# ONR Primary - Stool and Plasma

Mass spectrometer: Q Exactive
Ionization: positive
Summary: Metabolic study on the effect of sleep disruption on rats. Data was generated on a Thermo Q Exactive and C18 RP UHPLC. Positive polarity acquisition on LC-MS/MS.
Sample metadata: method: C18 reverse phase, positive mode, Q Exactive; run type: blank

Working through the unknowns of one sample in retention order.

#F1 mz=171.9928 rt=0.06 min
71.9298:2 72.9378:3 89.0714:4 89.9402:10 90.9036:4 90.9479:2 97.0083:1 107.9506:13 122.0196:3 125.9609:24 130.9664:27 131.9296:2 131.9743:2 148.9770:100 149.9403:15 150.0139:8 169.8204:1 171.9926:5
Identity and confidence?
Likely inorganic or metal-containing ion.

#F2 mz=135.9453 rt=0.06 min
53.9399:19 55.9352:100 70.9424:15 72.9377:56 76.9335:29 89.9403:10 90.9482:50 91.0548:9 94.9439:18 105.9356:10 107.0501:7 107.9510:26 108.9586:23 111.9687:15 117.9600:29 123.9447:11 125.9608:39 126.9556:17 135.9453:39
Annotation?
Likely inorganic or metal-containing ion.

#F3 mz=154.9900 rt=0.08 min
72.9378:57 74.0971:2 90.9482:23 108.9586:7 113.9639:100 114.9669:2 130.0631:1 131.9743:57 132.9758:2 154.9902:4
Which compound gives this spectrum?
Likely inorganic or metal-containing ion.

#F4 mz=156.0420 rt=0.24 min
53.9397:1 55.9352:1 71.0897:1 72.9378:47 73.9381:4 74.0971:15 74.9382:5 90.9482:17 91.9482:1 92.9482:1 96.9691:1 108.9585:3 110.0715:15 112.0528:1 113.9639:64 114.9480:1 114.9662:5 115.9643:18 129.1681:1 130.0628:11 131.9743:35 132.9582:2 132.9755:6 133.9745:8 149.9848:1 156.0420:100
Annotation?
Unassigned.

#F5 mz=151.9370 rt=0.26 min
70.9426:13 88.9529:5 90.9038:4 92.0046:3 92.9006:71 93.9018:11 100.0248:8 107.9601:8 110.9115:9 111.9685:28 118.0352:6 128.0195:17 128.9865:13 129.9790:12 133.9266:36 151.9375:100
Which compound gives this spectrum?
Likely inorganic or metal-containing ion.

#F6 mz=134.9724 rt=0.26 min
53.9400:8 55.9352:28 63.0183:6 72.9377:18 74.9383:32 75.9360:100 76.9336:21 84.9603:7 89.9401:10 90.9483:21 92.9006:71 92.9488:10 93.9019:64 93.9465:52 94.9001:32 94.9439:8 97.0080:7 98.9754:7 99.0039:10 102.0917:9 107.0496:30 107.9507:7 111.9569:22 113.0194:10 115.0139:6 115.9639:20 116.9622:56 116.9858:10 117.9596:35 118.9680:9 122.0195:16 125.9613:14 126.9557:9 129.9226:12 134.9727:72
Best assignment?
Likely inorganic or metal-containing ion.

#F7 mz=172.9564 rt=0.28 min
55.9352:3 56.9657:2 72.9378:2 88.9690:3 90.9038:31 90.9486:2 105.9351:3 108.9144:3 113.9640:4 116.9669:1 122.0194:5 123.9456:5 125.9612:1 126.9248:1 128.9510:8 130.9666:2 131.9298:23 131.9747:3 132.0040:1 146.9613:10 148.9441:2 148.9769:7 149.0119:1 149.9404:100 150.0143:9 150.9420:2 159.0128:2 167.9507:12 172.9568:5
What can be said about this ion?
Likely inorganic or metal-containing ion.

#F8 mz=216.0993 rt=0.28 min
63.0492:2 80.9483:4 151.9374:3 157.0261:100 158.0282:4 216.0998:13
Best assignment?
The ion is C11H15NNaO2+. This scan alone may not settle the call.
Peak assignments: m/z 157.0261 C8H6NaO2+; m/z 216.0998 C11H15NNaO2+ precursor

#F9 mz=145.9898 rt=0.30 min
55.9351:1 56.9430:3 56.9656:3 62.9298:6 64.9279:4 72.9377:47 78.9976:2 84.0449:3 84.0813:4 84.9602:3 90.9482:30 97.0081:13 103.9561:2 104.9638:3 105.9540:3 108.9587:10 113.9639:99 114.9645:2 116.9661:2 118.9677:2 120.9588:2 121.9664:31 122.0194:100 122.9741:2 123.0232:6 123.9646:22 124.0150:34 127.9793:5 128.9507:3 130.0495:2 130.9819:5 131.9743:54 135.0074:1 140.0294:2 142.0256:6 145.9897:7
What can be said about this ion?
Likely inorganic or metal-containing ion.

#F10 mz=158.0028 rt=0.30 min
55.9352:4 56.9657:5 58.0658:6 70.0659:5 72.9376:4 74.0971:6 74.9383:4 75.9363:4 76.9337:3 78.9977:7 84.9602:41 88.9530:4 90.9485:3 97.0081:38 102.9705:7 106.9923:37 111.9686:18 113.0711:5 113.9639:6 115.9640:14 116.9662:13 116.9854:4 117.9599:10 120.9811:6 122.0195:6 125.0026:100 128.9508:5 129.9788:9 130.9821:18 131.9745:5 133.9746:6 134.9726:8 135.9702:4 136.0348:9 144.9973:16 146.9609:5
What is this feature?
Unknown.

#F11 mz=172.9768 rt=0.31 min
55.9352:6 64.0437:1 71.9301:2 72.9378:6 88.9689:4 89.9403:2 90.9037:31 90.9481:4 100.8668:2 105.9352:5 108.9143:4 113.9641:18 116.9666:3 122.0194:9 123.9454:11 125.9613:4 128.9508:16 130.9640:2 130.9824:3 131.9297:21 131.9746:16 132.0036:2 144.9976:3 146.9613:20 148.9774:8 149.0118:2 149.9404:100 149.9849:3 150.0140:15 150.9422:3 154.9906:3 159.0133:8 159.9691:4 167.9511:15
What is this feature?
Likely inorganic or metal-containing ion.

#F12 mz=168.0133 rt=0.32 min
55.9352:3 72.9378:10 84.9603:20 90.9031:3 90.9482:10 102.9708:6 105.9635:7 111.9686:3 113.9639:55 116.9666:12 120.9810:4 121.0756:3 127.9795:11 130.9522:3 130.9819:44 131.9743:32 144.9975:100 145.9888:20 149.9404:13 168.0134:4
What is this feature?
Likely inorganic or metal-containing ion.

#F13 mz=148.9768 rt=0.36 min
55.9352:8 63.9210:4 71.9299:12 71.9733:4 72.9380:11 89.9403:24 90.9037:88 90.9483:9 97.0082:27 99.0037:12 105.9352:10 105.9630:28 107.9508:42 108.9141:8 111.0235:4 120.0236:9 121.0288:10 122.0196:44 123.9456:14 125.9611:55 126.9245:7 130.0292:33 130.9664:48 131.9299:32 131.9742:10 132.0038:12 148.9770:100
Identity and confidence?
Likely inorganic or metal-containing ion.

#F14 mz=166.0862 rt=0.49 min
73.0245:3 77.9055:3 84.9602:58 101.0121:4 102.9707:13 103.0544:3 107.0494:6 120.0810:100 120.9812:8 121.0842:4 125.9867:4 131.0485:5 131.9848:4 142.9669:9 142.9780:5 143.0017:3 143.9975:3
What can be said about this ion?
Likely Phenylalanine, NC(Cc1ccccc1)C(=O)O (C9H11NO2, [M+H]+). This scan alone may not settle the call.
Peak assignments: m/z 107.0494 C7H7O+; m/z 120.0810 C8H10N+ phenylalanine immonium; m/z 131.0485 C9H7O+
Structure candidates for C9H11NO2 [M+H]+, most likely first: Phenylalanine, NC(Cc1ccccc1)C(=O)O (82%); something else (18%)

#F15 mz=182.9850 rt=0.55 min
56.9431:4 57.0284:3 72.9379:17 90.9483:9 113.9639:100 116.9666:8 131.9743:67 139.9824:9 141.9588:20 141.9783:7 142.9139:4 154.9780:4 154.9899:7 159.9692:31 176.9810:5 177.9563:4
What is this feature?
Likely inorganic or metal-containing ion.

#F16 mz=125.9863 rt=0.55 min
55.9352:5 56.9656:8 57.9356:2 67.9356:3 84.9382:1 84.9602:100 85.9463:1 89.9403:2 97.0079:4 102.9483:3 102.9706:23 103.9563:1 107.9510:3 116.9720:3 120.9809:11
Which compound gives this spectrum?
Likely inorganic or metal-containing ion.
